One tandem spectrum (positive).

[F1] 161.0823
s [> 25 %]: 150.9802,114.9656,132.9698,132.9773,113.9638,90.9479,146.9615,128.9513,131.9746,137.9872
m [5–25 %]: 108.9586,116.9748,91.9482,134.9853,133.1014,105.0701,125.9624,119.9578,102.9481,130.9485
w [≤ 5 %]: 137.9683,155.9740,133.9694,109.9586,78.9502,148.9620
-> Reads as inorganic or metal-containing ion. (p = 0.80). Retention 30 s.

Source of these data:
Source given for the study: environmental samples
MS platform: Q Exactive
Material: seawater dissolved organic matter
Extract: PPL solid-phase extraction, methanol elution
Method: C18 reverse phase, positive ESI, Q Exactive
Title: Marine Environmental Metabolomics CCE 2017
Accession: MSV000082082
